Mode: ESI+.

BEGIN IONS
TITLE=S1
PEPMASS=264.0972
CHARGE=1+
86.0962 430 C5H12N+
88.0069 81
104.1068 999 C5H14NO+
129.0943 68
134.0638 68
205.0234 551 C5H11NaO5P+ (loss of C3H9N)
224.9330 76
246.0273 73
264.0969 94 C8H20NNaO5P+ (precursor)
END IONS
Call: Tentative composition C8H20NNaO5P+. Eluted at 669 s. CE 35.
Possible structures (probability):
  CC(O)COP(=O)([O-])OCC[N+](C)(C)C as [M+Na]+ (in silico) 0.08
  C[N+](C)(C)CCOP(=O)(O)OCCCO as [M+Na]+ 0.08
  CC(CO)OP(=O)([O-])OCC[N+](C)(C)C as [M+Na]+ (in silico) 0.04
  none of these 0.80

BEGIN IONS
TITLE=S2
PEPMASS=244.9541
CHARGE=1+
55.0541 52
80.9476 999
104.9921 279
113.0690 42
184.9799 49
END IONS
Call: Reads as inorganic or metal-containing ion. Eluted at 671 s. CE 35.

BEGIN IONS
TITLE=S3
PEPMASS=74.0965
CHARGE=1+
40.0611 12
40.7360 13
46.0650 202 C2H8N+ (loss of C2H4)
49.8615 11
50.6942 11
50.7253 20
56.0494 14
72.1340 11
74.0962 999 C4H12N+ (precursor)
END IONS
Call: Ion formula C4H12N+; adduct and structure open. Class: Organonitrogen compounds. May be an in-source fragment. Eluted at 674 s. CE 35.

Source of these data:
Organism or sample type: Homo sapiens
MS platform: Thermo Orbitrap Fusion Lumos Tribrid
Method: HILIC positive mode
Material: CAR-T cells
Treatment: rapamycin (mTOR inhibitor)
Health: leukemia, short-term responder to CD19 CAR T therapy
Sample: outcome: Short term responders
Study: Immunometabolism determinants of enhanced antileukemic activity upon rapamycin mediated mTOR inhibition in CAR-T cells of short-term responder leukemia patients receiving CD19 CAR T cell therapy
